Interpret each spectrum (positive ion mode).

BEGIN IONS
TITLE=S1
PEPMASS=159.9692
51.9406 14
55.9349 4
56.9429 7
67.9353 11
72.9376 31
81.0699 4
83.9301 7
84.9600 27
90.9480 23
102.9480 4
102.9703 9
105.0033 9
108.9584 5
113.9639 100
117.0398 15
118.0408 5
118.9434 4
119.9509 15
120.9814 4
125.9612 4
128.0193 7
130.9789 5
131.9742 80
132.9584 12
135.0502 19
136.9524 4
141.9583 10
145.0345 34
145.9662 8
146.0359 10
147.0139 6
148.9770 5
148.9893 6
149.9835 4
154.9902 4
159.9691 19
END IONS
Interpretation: Likely inorganic or metal-containing ion. Confidence 0.80. tR 23.4 min.

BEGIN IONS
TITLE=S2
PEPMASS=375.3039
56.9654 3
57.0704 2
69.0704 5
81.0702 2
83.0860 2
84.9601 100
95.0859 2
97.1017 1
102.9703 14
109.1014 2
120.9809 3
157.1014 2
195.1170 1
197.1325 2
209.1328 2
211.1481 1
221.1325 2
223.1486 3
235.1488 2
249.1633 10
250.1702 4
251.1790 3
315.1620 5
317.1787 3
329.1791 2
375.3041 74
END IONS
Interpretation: Best ion formula, uncertain: C28H39+. Another ion of the same compound would help confirm this. tR 23.5 min.

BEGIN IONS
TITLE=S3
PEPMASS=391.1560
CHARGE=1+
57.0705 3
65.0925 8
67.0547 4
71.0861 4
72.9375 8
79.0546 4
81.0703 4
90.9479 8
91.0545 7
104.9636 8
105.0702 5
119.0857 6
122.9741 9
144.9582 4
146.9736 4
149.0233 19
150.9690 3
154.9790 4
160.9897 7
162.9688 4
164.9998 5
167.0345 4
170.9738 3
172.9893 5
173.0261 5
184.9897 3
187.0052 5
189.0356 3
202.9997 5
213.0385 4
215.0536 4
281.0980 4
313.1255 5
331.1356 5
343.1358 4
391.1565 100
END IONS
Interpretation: Reads as iron adduct ion (FeC18H29N3O3+). Confidence 0.76. tR 23.5 min.

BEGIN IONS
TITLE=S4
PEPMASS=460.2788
62.0611 2
65.0141 1
65.0171 9
104.1077 2
120.9667 2
145.9978 6 C2H6NNaO3P+
176.9923 22 C3H7NaO5P+
195.0026 6 C3H9NaO6P+
337.2713 2
399.2265 3
417.2375 100 C19H39NaO6P+ loss of C2H5N
418.2409 10
435.2203 2
436.2236 1
460.2792 29 precursor
END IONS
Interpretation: A weak lead: LPE O-16:1, C21H44NO6P, [M+Na]+. Confidence 0.54. tR 23.3 min.

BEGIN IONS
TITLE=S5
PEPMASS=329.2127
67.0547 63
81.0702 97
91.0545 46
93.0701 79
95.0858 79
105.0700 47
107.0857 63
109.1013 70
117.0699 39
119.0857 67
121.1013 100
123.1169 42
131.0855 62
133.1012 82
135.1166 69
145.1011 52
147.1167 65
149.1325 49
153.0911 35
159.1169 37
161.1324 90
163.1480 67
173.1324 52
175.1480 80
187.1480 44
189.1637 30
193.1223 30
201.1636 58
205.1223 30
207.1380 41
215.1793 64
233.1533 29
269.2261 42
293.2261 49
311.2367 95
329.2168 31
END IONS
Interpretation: Low-mass fragments fit 173.1324 C13H17+, 163.1480 C12H19+, 161.1324 C12H17+, 159.1169 C12H15+, 149.1325 C11H17+, 147.1167 C11H15+, 145.1011 C11H13+, 135.1166 C10H15+, 133.1012 C10H13+, 131.0855 C10H11+, 123.1169 C9H15+, 121.1013 C9H13+, 119.0857 C9H11+, 117.0699 C9H9+, 109.1013 C8H13+, 107.0857 C8H11+, 105.0700 C8H9+, 95.0858 C7H11+, 93.0701 C7H9+, 91.0545 C7H7+, 81.0702 C6H9+, 67.0547 C5H7+. tR 23.5 min.

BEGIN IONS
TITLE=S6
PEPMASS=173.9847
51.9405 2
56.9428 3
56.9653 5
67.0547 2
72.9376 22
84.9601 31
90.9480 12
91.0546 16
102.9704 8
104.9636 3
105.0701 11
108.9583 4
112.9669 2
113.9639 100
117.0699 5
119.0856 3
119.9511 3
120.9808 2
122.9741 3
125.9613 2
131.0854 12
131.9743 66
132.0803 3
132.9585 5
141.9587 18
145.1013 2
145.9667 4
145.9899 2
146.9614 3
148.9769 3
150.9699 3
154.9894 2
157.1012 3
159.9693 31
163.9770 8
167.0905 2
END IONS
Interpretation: Likely inorganic or metal-containing ion. Confidence 0.80. tR 23.5 min.

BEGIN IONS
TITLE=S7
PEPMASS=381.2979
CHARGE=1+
57.0705 12 C4H9+
67.0548 19 C5H7+
69.0704 24 C5H9+
81.0703 37 C6H9+
83.0859 14 C6H11+
93.0702 12 C7H9+
95.0858 37 C7H11+
97.1017 9 C7H13+
105.0701 9 C8H9+
107.0858 14 C8H11+
109.1014 27 C8H13+
111.1170 17 C8H15+
121.1013 25 C9H13+
123.1169 13 C9H15+
131.0853 11 C10H11+
135.1170 15 C10H15+
145.1012 10 C11H13+
149.1324 11 C11H17+
159.1168 8 C12H15+
163.1483 14 C12H19+
173.1324 13 C13H17+
175.1485 9 C13H19+
177.1639 13 C13H21+
187.1481 13 C14H19+
189.1636 8 C14H21+
191.1794 16 C14H23+
271.2418 34 C20H31+
289.2525 100 C20H33O+ loss of C3H8O3
290.2567 13
350.2529 8
352.1906 12
353.2133 11
354.2091 97
363.2874 12
368.2646 8
381.3008 38 precursor
END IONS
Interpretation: Ion C23H41O4+, likely [M+H]+ of C23H40O4; structure open. Confidence 0.94. tR 23.3 min.

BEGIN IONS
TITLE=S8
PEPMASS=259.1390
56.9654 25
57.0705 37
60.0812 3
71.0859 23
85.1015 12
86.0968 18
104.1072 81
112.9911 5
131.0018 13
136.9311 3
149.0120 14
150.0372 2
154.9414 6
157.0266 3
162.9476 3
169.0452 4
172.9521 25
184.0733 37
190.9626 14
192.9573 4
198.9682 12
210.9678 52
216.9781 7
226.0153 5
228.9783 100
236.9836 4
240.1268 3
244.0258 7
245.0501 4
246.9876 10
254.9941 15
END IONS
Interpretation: Low-mass fragments fit 104.1072 C5H14NO+, 86.0968 C5H12N+, 57.0705 C4H9+. tR 23.3 min.

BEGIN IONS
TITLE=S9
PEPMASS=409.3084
55.0548 14 C4H7+
57.0705 21 C4H9+
69.0703 64 C5H9+
81.0703 18 C6H9+
83.0858 27 C6H11+
93.0701 9 C7H9+
95.0856 33 C7H11+
97.1014 33 C7H13+
107.0858 8 C8H11+
109.1012 25 C8H13+
121.1011 11 C9H13+
123.1169 17 C9H15+
157.1014 8 C12H13+
171.1169 17 C13H15+
177.0911 29 C11H13O2+
183.1170 16 C14H15+
191.1067 11 C12H15O2+
197.1326 11 C15H17+
203.1070 11 C13H15O2+
213.1271 13 C15H17O+
223.1484 8 C17H19+
225.1278 9 C16H17O+
229.1222 11 C15H17O2+
239.1435 9 C17H19O+
243.1380 8 C16H19O2+
251.1790 10 C19H23+
265.1592 9 C19H21O+
265.1954 15 C20H25+
267.1736 9
293.1899 8 C21H25O+
307.2054 8 C22H27O+
349.2885 16 C26H37+ loss of C2H4O2
363.3041 10 C27H39+ loss of CH2O2
381.3145 24 C27H41O+ loss of CO
391.2986 32
409.3099 100 precursor
END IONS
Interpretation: Best ion formula, uncertain: C28H41O2+. Another ion of the same compound would help confirm this. Confidence 0.88. tR 23.5 min.

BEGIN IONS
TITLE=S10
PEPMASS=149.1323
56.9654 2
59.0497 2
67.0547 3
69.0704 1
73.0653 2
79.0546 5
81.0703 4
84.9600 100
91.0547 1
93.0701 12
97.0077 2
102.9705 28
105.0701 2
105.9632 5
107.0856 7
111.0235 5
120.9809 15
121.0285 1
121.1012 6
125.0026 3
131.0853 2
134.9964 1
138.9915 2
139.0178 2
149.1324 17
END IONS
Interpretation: Best ion formula, uncertain: C11H17+. May be an in-source fragment. Much of the strong signal is not assigned to this ion. tR 23.5 min.

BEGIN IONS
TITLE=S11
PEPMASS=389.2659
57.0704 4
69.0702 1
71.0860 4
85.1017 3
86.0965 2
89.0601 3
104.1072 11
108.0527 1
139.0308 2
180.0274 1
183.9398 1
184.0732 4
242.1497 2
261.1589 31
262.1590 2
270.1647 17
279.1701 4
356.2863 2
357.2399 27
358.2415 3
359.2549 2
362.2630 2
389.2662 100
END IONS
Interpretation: Neutral losses: CH4O to 357.2399. Low-mass fragments fit 104.1072 C5H14NO+, 89.0601 C4H9O2+, 86.0965 C5H12N+, 85.1017 C6H13+, 71.0860 C5H11+, 57.0704 C4H9+. tR 23.3 min.

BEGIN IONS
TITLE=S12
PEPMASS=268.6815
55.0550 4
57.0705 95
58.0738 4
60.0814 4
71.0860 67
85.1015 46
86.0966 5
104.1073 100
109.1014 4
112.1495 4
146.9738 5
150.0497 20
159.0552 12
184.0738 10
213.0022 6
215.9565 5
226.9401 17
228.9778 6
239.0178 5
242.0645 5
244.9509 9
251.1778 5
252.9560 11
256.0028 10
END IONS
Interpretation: Low-mass fragments fit 57.0705 C4H9+. tR 23.3 min.

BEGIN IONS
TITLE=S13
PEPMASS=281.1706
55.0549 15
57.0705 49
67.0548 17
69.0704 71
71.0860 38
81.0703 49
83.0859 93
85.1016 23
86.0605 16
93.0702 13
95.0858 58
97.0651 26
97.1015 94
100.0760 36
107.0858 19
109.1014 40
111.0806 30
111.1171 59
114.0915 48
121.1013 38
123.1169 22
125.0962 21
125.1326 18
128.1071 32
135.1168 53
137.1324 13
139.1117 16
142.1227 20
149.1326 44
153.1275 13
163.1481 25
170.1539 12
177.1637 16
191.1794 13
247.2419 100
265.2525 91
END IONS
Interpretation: Low-mass fragments fit 153.1275 C10H17O+, 142.1227 C8H16NO+, 139.1117 C9H15O+, 137.1324 C10H17+, 128.1071 C7H14NO+, 125.1326 C9H17+, 125.0962 C8H13O+, 123.1169 C9H15+, 114.0915 C6H12NO+, 111.1171 C8H15+, 111.0806 C7H11O+, 100.0760 C5H10NO+, 97.0651 C6H9O+, 86.0605 C4H8NO+, 85.1016 C6H13+, 83.0859 C6H11+, 81.0703 C6H9+, 71.0860 C5H11+, 69.0704 C5H9+, 67.0548 C5H7+, 57.0705 C4H9+, 55.0549 C4H7+. tR 23.3 min.

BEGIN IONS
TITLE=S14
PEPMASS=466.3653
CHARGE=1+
51.9298 1
57.0704 1
60.0812 1
62.0241 1
71.0858 1
81.0703 1
150.0686 1
168.0783 81 C5H15NO3P+
169.0815 2
177.1631 1
238.1791 1
293.3037 2
311.3148 1
325.7564 1
345.2107 1
346.2139 2
365.2809 2
448.3554 13 C24H51NO4P+ loss of H2O
449.3593 1
466.3655 100 precursor
END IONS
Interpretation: Best ion formula, uncertain: C24H53NO5P+. Confidence 0.73. tR 23.3 min.

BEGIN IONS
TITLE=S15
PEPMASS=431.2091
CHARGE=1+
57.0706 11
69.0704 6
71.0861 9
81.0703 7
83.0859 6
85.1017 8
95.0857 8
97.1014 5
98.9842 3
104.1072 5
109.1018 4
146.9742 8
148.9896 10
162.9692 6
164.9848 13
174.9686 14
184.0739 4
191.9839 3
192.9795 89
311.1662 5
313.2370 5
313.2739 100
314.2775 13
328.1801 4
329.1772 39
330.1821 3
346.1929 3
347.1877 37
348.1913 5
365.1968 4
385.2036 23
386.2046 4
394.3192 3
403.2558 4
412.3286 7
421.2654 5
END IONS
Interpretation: Neutral losses: CH2O2 to 385.2036. Low-mass fragments fit 104.1072 C5H14NO+, 97.1014 C7H13+, 95.0857 C7H11+, 85.1017 C6H13+, 83.0859 C6H11+, 81.0703 C6H9+, 71.0861 C5H11+, 69.0704 C5H9+, 57.0706 C4H9+. tR 23.4 min.

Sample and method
Organism or sample type: Pavona decussata
MS platform: ThermoTM Q-ExactiveTM mass spectrometer
Study design: Thermal stress bleaching of the coral Pavona decussata was modelled by heating aquarium water from 26 C to 35 C. Metabolite extracts were compared between groups by LC-MS.
Preparation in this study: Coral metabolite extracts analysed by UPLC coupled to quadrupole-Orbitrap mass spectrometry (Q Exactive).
Run details: material: coral
Dataset: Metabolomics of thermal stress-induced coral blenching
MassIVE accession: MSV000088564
